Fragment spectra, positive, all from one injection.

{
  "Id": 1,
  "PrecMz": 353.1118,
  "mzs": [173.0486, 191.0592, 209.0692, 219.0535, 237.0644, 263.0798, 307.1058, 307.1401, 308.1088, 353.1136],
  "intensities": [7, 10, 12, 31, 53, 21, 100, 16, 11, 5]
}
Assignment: Ion formula probably C19H17N2O5+. A better scan would help confirm this. It comes off at 84 s.
Peaks: 353.1136 = precursor | 307.1058 = C18H15N2O3+ (CH2O2 lost) | 263.0798 = C16H11N2O2+ (C3H6O3 lost) | 237.0644 = C14H9N2O2+ | 209.0692 = C13H9N2O+ | 191.0592 = C13H7N2+

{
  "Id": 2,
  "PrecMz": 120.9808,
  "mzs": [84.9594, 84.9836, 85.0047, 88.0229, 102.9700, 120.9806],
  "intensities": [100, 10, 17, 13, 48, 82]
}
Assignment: Precursor loses H2O to 102.9700, HCl to 85.0047, 2 H2O to 84.9594. No confident formula. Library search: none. It comes off at 77 s.

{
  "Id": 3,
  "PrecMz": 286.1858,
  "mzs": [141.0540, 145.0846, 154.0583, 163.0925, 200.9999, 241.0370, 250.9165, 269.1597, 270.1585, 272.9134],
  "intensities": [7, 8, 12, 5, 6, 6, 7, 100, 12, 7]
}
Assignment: C11H28NO7+; most likely C11H24O7 as [M+NH4]+. No structure assigned. A better scan would help confirm this. It comes off at 87 s.
Peaks: 269.1597 = C11H25O7+ (NH3 lost) | 145.0846 = C7H13O3+ | 141.0540 = C7H9O3+
Structure candidates for C11H24O7 [M+NH4]+, most likely first: 2-[2-[2,3-bis(2-hydroxyethoxy)propoxy]ethoxy]ethanol, OCCOCCOCC(COCCO)OCCO: 0.11 | 1,3-bis[2-(2-hydroxyethoxy)ethoxy]propan-2-ol, OCCOCCOCC(O)COCCOCCO: 0.11 | OCCOCC(CO)(COCCO)COCCO: 0.06 | COCC(CO)(CO)COCC(CO)(CO)CO: 0.05 | something else: 0.67

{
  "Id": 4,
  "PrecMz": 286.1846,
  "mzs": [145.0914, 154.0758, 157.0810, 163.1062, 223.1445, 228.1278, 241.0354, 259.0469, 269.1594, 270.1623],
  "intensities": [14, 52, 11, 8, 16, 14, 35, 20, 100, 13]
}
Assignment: Ion formula probably C11H28NO7+. A better scan would help confirm this. Some main peaks are unassigned, so the spectrum may be mixed. It comes off at 73 s.

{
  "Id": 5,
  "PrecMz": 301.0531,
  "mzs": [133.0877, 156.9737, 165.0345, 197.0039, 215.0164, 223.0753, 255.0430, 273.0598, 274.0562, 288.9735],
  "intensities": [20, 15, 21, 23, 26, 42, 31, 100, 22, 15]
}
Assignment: Precursor loses CO to 273.0598. No confident formula. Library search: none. It comes off at 74 s.

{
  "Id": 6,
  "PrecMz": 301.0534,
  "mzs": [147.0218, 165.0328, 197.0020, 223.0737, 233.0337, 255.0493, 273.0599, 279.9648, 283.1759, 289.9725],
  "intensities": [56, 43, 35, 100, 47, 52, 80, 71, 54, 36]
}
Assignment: Precursor loses CO to 273.0599, CH2O2 to 255.0493. No confident formula. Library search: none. It comes off at 72 s.

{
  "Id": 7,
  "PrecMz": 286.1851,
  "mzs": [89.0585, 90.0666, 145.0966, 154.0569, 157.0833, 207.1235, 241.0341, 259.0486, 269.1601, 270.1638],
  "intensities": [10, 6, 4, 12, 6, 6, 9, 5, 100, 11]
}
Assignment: C11H28NO7+; most likely C11H24O7 as [M+NH4]+. No structure assigned. A better scan would help confirm this. It comes off at 92 s.
Peaks: 269.1601 = C11H25O7+ (NH3 lost) | 207.1235 = C9H19O5+ (C2H9NO2 lost) | 89.0585 = C4H9O2+
Structure candidates for C11H24O7 [M+NH4]+, most likely first: 2-[2-[2,3-bis(2-hydroxyethoxy)propoxy]ethoxy]ethanol, OCCOCCOCC(COCCO)OCCO: 0.12 | 1,3-bis[2-(2-hydroxyethoxy)ethoxy]propan-2-ol, OCCOCCOCC(O)COCCOCCO: 0.12 | OCCOCC(CO)(COCCO)COCCO: 0.06 | COCC(CO)(CO)COCC(CO)(CO)CO: 0.06 | something else: 0.64

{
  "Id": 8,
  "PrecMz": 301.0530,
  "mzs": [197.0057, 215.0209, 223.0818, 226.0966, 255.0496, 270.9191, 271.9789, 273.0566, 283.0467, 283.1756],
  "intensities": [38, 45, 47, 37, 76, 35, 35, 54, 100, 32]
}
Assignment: Precursor loses CO to 273.0566, CH2O2 to 255.0496. No confident formula. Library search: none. It comes off at 77 s.

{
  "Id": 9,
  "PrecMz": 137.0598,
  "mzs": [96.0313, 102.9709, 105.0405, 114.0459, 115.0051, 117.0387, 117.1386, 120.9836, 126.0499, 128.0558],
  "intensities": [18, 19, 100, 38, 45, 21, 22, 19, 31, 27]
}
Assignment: The ion is C8H9O2+. A better scan would help confirm this. Some main peaks are unassigned, so the spectrum may be mixed. It comes off at 79 s.

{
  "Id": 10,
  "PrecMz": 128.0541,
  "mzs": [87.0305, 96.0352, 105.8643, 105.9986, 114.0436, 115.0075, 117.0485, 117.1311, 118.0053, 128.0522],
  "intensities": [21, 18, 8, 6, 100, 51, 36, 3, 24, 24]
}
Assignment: Ion formula probably C6H10NS+. A better scan would help confirm this. Some main peaks are unassigned, so the spectrum may be mixed. It comes off at 93 s.

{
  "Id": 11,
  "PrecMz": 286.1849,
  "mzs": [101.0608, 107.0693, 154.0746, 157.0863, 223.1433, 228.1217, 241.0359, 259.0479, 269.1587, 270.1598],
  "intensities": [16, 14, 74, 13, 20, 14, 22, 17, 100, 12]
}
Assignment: The ion is C11H28NO7+. A better scan would help confirm this. It comes off at 71 s.
Peaks: 269.1587 = C11H25O7+ (NH3 lost) | 157.0863 = C8H13O3+ | 107.0693 = C4H11O3+ | 101.0608 = C5H9O2+

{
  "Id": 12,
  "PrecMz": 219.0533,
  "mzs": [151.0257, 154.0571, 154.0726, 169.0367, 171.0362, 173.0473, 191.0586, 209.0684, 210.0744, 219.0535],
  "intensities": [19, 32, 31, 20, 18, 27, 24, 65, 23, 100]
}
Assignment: Ion formula probably C14H7N2O+. Possibly formed in the source. Some main peaks are unassigned, so the spectrum may be mixed. It comes off at 82 s.

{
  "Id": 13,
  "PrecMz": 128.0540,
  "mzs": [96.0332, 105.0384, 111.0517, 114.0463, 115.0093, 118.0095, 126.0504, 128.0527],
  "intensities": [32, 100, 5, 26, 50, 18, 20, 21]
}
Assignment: Ion formula probably C6H10NS+. A better scan would help confirm this. Some main peaks are unassigned, so the spectrum may be mixed. It comes off at 91 s.

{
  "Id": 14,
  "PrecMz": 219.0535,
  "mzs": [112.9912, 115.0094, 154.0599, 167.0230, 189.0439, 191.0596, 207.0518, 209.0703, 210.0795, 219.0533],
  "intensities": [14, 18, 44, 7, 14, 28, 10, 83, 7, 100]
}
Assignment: Probably not a sample metabolite as such: calcium adduct ion, CaC7H15O5+. A better scan would help confirm this. It comes off at 86 s.

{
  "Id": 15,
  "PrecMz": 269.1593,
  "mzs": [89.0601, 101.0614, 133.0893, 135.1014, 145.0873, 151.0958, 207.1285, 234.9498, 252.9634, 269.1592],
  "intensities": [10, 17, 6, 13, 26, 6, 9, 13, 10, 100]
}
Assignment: C11H25O7+; most likely C11H24O7 as [M+H]+. No structure assigned. A better scan would help confirm this. It comes off at 81 s.
Peaks: 269.1592 = precursor | 151.0958 = C6H15O4+ | 145.0873 = C7H13O3+ | 135.1014 = C6H15O3+ | 101.0614 = C5H9O2+ | 89.0601 = C4H9O2+
Structure candidates for C11H24O7 [M+H]+, most likely first: OCCOCCOCCOCOCCOCCO: 0.08 | 1,3-bis[2-(2-hydroxyethoxy)ethoxy]propan-2-ol, OCCOCCOCC(O)COCCOCCO: 0.06 | OCCOCCOCCOCC(CO)(CO)CO: 0.04 | OCCOCCOCCOCCOCC(O)CO: 0.03 | something else: 0.79

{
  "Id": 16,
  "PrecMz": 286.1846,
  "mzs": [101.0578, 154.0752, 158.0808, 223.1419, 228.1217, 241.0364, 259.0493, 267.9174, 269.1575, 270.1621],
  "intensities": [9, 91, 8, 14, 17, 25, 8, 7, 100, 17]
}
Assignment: Ion formula probably C11H28NO7+. A better scan would help confirm this. Some main peaks are unassigned, so the spectrum may be mixed. It comes off at 72 s.

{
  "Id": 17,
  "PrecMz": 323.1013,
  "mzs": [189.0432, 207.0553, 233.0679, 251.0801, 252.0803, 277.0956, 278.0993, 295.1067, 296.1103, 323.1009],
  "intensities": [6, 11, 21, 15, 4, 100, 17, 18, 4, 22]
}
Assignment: Ion formula probably C18H15N2O4+. A better scan would help confirm this. It comes off at 90 s.
Peaks: 323.1009 = precursor | 295.1067 = C17H15N2O3+ (CO lost) | 277.0956 = C17H13N2O2+ (CH2O2 lost) | 251.0801 = C15H11N2O2+ (C3H4O2 lost) | 207.0553 = C13H7N2O+

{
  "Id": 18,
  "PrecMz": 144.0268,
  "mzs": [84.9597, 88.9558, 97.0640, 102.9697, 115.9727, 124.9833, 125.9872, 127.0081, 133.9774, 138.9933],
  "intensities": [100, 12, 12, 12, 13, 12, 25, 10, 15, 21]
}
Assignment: Likely inorganic or metal-containing ion. It comes off at 74 s.

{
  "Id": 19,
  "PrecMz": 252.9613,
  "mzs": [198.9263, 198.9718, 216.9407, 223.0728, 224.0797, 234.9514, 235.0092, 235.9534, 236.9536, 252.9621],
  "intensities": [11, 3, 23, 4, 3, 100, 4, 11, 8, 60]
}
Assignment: Likely inorganic or metal-containing ion. It comes off at 69 s.

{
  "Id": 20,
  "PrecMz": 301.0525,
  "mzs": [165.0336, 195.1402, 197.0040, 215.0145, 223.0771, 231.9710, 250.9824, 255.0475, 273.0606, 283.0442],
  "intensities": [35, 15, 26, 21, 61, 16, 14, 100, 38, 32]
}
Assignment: Precursor loses H2O to 283.0442, CH2O2 to 255.0475. Tentative formulas, best first: C11H14ClN4O2S+ (score 0.14, explains 64%). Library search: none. It comes off at 69 s.

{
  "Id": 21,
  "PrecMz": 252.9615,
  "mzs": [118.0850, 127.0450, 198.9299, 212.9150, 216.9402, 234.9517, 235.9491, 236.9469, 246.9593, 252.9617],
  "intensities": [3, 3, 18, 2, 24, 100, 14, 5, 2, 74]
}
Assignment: Likely inorganic or metal-containing ion. It comes off at 68 s.

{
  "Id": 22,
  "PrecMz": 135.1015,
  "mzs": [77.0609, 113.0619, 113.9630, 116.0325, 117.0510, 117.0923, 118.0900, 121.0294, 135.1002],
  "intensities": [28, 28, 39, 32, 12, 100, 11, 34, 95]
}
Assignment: C6H15O3+; most likely C6H14O3 as [M+H]+. No structure assigned. It comes off at 76 s.

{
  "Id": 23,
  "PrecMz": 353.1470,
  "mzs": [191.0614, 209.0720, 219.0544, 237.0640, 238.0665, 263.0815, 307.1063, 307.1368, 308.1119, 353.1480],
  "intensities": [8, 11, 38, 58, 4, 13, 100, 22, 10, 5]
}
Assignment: Likely metal adduct ion. It comes off at 82 s.

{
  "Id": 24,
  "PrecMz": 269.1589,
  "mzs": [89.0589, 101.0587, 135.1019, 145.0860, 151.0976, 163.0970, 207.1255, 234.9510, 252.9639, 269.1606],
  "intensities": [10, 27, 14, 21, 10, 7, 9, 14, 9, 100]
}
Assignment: C11H25O7+; most likely C11H24O7 as [M+H]+. No structure assigned. A better scan would help confirm this. It comes off at 83 s.
Peaks: 269.1606 = precursor | 163.0970 = C7H15O4+ | 151.0976 = C6H15O4+ | 145.0860 = C7H13O3+ | 135.1019 = C6H15O3+ | 101.0587 = C5H9O2+ | 89.0589 = C4H9O2+
Structure candidates for C11H24O7 [M+H]+, most likely first: OCCOCCOCCOCOCCOCCO: 0.08 | 1,3-bis[2-(2-hydroxyethoxy)ethoxy]propan-2-ol, OCCOCCOCC(O)COCCOCCO: 0.06 | OCCOCCOCCOCC(CO)(CO)CO: 0.04 | OCCOCCOCCOCCOCC(O)CO: 0.03 | something else: 0.79

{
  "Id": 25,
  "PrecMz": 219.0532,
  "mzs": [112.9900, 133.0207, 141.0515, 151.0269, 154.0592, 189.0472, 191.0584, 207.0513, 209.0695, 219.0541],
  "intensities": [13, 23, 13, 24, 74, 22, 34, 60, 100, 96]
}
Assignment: Probably not a sample metabolite as such: calcium adduct ion, CaC7H15O5+. A better scan would help confirm this. It comes off at 84 s.

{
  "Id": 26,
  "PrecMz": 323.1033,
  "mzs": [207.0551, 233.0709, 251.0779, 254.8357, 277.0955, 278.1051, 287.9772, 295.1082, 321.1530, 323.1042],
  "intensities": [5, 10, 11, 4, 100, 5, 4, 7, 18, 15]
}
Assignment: Ion formula probably C18H15N2O4+. A better scan would help confirm this. It comes off at 79 s.
Peaks: 323.1042 = precursor | 295.1082 = C17H15N2O3+ (CO lost) | 277.0955 = C17H13N2O2+ (CH2O2 lost) | 233.0709 = C15H9N2O+ (C3H6O3 lost) | 207.0551 = C13H7N2O+
Structure candidates for C18H14N2O4 [M+H]+, most likely first: CC(C(=O)O)N1C(=O)c2ccccc2N2C(=O)c3ccccc3C21 (in silico): 0.12 | something else: 0.88

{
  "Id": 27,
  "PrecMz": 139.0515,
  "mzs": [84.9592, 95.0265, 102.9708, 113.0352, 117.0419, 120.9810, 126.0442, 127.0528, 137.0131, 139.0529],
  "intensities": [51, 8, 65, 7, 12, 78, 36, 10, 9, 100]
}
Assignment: Likely inorganic or metal-containing ion. It comes off at 86 s.

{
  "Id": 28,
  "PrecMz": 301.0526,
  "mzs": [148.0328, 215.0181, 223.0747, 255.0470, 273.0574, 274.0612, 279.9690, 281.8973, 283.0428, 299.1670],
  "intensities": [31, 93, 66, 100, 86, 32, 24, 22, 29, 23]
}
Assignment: Precursor loses H2O to 283.0428, CO to 273.0574, CH2O2 to 255.0470. Tentative formulas, best first: C16H13O4S+ (score 0.65, explains 51%). If C16H13O4S+: main product ions: 283.0428 C16H11O3S+, 273.0574 C15H13O3S+, 255.0470 C15H11O2S+, 223.0747 C15H11O2+, 215.0181 C12H7O2S+. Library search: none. It comes off at 70 s.

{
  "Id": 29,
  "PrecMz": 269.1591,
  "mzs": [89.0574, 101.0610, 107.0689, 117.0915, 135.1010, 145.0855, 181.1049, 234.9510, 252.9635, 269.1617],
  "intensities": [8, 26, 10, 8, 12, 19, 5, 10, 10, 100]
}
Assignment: C11H25O7+; most likely C11H24O7 as [M+H]+. No structure assigned. Class: Glycerolipids. A better scan would help confirm this. It comes off at 84 s.
Peaks: 269.1617 = precursor | 145.0855 = C7H13O3+ | 135.1010 = C6H15O3+ | 117.0915 = C6H13O2+ | 107.0689 = C4H11O3+ | 101.0610 = C5H9O2+
Structure candidates for C11H24O7 [M+H]+, most likely first: 1,3-bis[2-(2-hydroxyethoxy)ethoxy]propan-2-ol, OCCOCCOCC(O)COCCOCCO: 0.12 | OCCOCCOCCOCC(O)COCCO (in silico): 0.07 | OCCOCCOCCOCCOCC(O)CO: 0.06 | 2-[2-[1,3-bis(2-hydroxyethoxy)propan-2-yloxy]ethoxy]ethanol, OCCOCCOC(COCCO)COCCO: 0.03 | something else: 0.72

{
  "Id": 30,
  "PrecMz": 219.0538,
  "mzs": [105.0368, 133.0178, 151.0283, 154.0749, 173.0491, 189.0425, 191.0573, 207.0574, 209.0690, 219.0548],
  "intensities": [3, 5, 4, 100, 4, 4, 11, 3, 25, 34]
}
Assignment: Probably not a sample metabolite as such: calcium adduct ion, CaC7H15O5+. A better scan would help confirm this. It comes off at 68 s.

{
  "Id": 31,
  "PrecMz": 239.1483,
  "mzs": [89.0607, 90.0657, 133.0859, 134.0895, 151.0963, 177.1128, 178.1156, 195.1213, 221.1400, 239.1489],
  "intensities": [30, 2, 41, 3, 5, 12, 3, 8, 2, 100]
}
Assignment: Likely pentaethylene glycol, OCCOCCOCCOCCOCCO (C10H22O6, [M+H]+). Class: Organooxygen compounds. It comes off at 85 s.
Peaks: 239.1489 = precursor | 221.1400 = C10H21O5+ (H2O lost) | 195.1213 = C8H19O5+ (C2H4O lost) | 177.1128 = C8H17O4+ (piece *CCOCCOCCOCCO) | 151.0963 = C6H15O4+ (piece *OCCOCCOCCO) | 133.0859 = C6H13O3+ (piece *CCOCCOCCO) | 89.0607 = C4H9O2+ (piece *CCOCCO)
Structure candidates for C10H22O6 [M+H]+, most likely first: pentaethylene glycol, OCCOCCOCCOCCOCCO: 0.87 | something else: 0.13

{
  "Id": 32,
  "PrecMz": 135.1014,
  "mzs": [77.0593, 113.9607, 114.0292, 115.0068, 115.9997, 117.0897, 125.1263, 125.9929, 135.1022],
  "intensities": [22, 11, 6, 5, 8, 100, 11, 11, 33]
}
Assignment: Ion formula probably C6H15O3+. It comes off at 68 s.
Peaks: 135.1022 = precursor | 117.0897 = C6H13O2+ (H2O lost) | 77.0593 = C3H9O2+ (C3H6O lost)

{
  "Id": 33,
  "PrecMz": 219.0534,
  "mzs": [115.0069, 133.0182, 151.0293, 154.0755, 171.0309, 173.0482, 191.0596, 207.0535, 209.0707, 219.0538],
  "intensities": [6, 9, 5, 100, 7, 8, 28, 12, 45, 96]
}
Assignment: Probably not a sample metabolite as such: calcium adduct ion, CaC7H15O5+. A better scan would help confirm this. It comes off at 75 s.

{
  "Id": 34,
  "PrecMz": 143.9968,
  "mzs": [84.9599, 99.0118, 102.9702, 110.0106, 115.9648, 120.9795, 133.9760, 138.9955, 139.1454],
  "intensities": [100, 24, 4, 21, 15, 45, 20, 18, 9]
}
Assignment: Likely inorganic or metal-containing ion. A better scan would help confirm this. It comes off at 78 s.

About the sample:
Source: Homo sapiens
Acquired on: maXis
Method: C18 reverse phase, ESI positive, maXis
Clinical group: healthy
Extract: ethanol-water 1:1
Material: facial skin swab
Project: Shiseido skin samples
